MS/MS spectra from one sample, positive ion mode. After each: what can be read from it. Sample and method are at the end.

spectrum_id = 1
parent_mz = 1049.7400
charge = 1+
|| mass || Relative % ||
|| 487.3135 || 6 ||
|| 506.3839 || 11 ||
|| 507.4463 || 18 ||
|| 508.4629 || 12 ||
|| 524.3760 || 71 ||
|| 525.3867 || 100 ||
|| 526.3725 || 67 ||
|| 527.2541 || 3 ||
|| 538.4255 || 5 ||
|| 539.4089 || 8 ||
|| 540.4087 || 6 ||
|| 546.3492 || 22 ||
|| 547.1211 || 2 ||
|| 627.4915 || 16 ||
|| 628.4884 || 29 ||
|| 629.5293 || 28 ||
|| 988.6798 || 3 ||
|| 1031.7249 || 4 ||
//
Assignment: The ion is C52H109N2O14P2+. The selected precursor is its M+2 isotope peak. Retention 22.9 min.

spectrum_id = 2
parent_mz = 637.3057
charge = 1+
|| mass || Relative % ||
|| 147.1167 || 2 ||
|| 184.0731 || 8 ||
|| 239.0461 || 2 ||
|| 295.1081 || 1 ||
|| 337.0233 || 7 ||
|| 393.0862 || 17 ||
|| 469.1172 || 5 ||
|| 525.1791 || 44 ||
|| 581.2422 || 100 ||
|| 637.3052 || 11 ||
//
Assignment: Losses from the precursor: C4H8 to 581.2422. Tentative formulas, best first: C29H49O15+ 0.86. If right, neutral C29H48O15, [M+H]+. Assuming C29H49O15+: assigned ions: 581.2422 C25H41O15+, 525.1791 C21H33O15+, 469.1172 C17H25O15+, 393.0862 C11H21O15+, 337.0233 C7H13O15+. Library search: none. Retention 23.4 min.

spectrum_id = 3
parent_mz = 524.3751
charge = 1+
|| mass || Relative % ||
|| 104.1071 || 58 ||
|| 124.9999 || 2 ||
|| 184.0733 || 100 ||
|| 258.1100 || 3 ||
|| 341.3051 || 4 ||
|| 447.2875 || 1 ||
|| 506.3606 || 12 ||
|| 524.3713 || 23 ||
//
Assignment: Tentative formulas, best first: C33H50NO4+ 0.64. If right, neutral C33H49NO4, [M+H]+. Assuming C33H50NO4+: peaks explained: 506.3606 C33H48NO3+, 104.1071 C5H14NO+. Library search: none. Retention 23.6 min.

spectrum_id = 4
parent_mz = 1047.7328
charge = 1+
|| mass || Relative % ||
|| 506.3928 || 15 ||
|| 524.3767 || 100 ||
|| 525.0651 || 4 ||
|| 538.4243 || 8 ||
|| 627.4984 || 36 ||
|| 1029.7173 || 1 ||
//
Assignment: The ion is C52H109N2O14P2+. A better scan would help confirm this. Much of the strong signal is not assigned to this ion. Retention 22.7 min.

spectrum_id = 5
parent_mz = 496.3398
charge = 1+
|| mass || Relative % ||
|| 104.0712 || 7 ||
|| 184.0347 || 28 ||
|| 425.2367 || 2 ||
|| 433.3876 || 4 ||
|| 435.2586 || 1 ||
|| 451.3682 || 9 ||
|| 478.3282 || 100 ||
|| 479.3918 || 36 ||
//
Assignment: Ion formula probably C24H51NO7P+. A better scan would help confirm this. Estimated probability 0.69. Retention 22.0 min.
Peaks:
- 104.0712: C4H10NO2+
- 478.3282: C24H49NO6P+ loss of H2O

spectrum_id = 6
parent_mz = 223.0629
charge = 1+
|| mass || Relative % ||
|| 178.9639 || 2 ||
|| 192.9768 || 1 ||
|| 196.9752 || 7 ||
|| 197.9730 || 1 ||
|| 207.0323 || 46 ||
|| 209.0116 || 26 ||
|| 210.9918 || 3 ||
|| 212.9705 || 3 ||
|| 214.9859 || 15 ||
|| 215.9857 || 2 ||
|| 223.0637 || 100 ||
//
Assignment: Likely siloxane background ion. Estimated probability 0.95. Retention 23.9 min.

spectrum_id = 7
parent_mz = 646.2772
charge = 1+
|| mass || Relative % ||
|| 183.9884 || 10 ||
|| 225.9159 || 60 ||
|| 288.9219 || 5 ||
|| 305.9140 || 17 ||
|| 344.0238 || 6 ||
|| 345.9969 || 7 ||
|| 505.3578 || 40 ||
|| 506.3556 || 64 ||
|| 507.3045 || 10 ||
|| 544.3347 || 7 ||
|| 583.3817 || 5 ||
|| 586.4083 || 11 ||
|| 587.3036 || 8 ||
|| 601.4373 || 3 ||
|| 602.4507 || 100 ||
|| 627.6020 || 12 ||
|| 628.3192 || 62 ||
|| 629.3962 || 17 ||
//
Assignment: Ion formula probably C32H44N3O9S+. A better scan would help confirm this. Much of the strong signal is not assigned to this ion. Retention 22.8 min.

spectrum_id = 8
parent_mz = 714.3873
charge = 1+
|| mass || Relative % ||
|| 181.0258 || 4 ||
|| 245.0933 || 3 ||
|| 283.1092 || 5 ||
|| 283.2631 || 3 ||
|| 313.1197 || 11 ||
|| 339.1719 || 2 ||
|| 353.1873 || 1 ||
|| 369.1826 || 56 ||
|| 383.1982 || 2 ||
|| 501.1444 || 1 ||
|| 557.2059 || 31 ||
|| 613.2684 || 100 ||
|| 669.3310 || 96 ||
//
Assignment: Losses from the precursor: C2H7N to 669.3310. Tentative formulas, best first: C30H61NNaO16+ 0.16. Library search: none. Retention 22.1 min.

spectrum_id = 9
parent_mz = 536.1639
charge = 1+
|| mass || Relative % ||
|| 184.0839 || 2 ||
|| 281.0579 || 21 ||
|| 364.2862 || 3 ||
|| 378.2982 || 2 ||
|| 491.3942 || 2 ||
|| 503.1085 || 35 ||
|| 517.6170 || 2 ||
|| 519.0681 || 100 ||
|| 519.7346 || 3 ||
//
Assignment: Likely siloxane background ion. A better scan would help confirm this. Estimated probability 0.93. Retention 22.4 min.

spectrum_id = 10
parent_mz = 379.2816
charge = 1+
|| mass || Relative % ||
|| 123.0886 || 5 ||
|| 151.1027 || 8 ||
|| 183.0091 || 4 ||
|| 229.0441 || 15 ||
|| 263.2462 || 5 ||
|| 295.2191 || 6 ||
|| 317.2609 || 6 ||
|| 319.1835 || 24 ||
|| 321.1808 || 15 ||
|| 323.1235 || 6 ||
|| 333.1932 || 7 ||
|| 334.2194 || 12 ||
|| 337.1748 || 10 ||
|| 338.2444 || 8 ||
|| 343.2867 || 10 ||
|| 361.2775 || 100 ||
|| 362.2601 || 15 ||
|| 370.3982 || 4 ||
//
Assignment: The ion is C21H40NaO4+. This ion alone may not settle the call. Retention 23.9 min.

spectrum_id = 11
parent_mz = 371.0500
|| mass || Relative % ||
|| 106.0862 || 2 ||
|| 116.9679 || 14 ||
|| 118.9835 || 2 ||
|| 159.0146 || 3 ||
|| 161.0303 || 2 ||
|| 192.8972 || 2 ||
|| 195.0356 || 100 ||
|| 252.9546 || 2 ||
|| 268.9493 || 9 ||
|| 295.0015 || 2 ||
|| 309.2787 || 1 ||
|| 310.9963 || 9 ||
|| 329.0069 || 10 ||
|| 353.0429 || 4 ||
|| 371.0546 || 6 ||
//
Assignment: Tentative formulas, best first: C15H16O9P+ 0.33. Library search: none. Retention 23.2 min.

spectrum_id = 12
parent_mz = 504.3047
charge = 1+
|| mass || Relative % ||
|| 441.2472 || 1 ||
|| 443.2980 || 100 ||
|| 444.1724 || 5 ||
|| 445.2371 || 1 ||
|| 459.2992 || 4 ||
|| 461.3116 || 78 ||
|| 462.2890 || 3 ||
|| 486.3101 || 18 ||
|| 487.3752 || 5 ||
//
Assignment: The ion is C23H48NNaO7P+. A better scan would help confirm this. Retention 23.1 min.

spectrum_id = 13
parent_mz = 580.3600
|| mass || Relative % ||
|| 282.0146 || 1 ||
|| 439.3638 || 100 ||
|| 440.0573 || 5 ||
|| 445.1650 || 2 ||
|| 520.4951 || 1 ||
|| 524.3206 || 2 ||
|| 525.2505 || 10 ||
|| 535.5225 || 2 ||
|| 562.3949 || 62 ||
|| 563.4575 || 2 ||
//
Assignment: Tentatively the lipid PE 23:1;O (C28H54NO9P, [M+H]+). A better scan would help confirm this. Estimated probability 0.70. Retention 23.0 min.

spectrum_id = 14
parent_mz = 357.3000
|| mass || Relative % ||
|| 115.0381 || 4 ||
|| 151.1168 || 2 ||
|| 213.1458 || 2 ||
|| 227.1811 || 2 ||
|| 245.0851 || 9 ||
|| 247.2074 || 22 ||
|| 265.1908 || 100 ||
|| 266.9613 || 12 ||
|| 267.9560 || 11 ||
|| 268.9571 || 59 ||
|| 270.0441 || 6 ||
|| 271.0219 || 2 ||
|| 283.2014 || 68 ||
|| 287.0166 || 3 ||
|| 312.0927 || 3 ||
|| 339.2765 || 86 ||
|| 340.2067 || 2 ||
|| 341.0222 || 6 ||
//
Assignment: The ion is C21H41O4+. A better scan would help confirm this. Much of the strong signal is not assigned to this ion. Retention 23.9 min.

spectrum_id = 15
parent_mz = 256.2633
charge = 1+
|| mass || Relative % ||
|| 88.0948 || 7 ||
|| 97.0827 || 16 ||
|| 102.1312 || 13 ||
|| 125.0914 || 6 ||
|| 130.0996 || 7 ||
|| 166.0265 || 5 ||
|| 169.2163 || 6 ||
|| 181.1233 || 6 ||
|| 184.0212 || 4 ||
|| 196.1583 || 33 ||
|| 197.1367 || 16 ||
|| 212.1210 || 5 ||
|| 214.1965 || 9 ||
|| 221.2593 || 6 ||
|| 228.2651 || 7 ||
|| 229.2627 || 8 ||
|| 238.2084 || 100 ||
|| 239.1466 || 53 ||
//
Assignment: Ion formula probably C16H34NO+. Much of the strong signal is not assigned to this ion. Retention 22.3 min.

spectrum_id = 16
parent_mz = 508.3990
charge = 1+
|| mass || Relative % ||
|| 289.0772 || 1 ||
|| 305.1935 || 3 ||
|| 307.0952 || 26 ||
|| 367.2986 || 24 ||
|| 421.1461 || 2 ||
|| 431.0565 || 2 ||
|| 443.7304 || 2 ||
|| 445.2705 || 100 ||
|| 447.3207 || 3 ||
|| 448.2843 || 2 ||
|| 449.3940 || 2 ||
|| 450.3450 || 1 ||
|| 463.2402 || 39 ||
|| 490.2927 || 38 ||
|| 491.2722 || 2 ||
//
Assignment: Ion formula probably C30H54NO5+. A better scan would help confirm this. Much of the strong signal is not assigned to this ion. Retention 23.5 min.

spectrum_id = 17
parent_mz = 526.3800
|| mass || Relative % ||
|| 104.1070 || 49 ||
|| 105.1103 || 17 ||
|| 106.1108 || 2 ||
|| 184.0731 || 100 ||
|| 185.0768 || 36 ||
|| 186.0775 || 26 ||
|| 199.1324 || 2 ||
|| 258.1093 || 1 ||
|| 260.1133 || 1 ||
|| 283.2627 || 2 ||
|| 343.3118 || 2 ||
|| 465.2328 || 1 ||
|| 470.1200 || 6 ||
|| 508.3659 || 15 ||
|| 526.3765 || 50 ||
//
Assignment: Ion formula probably C26H55NO7P+. The selected precursor is its M+2 isotope peak. Estimated probability 0.70. Retention 22.5 min.

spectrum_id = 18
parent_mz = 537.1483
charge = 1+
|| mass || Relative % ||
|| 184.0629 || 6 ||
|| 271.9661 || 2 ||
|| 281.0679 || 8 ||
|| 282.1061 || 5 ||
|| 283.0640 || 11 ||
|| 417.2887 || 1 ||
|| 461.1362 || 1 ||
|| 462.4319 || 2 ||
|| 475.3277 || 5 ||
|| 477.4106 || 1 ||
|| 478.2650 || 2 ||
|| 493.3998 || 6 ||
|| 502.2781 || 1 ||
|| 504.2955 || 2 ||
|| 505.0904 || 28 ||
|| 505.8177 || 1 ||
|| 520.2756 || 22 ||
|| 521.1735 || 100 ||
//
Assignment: Likely siloxane background ion. A better scan would help confirm this. Estimated probability 0.93. Retention 23.8 min.

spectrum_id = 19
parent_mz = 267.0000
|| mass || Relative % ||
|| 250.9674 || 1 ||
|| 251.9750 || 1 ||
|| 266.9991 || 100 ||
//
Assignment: Likely inorganic or metal-containing ion. A better scan would help confirm this. Estimated probability 0.77. Retention 23.8 min.

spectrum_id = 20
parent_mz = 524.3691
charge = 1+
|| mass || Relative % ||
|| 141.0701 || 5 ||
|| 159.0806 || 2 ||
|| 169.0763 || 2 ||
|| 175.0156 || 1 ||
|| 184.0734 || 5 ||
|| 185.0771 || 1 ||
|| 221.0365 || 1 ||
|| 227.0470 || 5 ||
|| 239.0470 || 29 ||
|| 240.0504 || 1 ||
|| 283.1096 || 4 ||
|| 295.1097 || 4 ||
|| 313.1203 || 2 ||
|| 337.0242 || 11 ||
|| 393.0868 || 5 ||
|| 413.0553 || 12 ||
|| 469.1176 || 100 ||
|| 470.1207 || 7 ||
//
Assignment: The ion is C26H55NO7P+. Much of the strong signal is not assigned to this ion. Retention 21.6 min.

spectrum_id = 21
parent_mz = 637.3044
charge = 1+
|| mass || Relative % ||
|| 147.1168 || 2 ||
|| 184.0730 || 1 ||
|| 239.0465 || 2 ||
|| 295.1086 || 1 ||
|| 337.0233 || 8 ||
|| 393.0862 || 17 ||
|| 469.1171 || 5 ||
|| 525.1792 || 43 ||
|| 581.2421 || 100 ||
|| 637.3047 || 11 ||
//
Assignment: Ion formula probably C33H51O8P2+. A better scan would help confirm this. Estimated probability 0.74. Retention 22.2 min.
Peaks:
- 337.0233: C11H15O8P2+
- 393.0862: C15H23O8P2+
- 469.1171: C21H27O8P2+ loss of C12H24
- 525.1792: C25H35O8P2+ loss of C8H16
- 581.2421: C29H43O8P2+ loss of C4H8
- 637.3047: C33H51O8P2+ precursor

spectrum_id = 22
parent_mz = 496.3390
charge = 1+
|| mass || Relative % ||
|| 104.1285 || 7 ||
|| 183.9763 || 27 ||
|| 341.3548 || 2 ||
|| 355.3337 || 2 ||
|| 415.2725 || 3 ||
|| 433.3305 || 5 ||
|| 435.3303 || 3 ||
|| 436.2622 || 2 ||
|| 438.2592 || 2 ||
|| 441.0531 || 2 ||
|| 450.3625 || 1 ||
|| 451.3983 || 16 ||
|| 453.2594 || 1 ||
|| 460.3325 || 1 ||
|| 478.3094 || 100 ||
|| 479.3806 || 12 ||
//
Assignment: The ion is C24H51NO7P+. A better scan would help confirm this. Retention 23.5 min.

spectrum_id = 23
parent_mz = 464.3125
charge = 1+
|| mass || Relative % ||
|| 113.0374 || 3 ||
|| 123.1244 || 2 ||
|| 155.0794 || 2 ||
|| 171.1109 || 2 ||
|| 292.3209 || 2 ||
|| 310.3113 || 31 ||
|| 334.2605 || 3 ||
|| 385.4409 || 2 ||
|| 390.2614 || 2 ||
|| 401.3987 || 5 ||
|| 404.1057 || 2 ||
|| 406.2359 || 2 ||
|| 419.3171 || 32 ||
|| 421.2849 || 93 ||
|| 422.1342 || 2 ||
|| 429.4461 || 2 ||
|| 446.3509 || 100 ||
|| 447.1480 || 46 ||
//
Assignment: Ion formula probably C23H47NO6P+. Much of the strong signal is not assigned to this ion. Retention 23.3 min.

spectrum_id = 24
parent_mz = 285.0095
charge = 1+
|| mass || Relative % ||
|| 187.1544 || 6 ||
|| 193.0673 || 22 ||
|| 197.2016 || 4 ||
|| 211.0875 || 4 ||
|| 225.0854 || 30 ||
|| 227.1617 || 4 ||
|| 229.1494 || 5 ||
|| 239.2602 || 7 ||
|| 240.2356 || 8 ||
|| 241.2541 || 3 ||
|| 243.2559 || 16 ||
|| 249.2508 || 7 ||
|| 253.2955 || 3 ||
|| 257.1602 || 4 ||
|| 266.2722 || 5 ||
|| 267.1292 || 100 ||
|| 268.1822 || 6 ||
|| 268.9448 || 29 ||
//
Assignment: Likely inorganic or metal-containing ion. A better scan would help confirm this. Estimated probability 0.78. Retention 24.0 min.

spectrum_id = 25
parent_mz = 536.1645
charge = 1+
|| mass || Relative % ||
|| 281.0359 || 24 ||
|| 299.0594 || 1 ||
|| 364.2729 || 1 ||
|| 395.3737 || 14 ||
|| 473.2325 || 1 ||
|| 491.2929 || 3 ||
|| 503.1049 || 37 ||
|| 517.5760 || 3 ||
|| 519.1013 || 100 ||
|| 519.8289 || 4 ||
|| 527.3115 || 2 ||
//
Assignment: Likely siloxane background ion. A better scan would help confirm this. Estimated probability 0.93. Retention 23.5 min.

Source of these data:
Species: Mus musculus
Mass spectrometer: LTQ Orbitrap Velos
Preparation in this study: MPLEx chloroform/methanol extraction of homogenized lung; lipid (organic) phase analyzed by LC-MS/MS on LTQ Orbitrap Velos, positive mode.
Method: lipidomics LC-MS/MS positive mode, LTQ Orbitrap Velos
Time: 2 days
Material: lung
Study: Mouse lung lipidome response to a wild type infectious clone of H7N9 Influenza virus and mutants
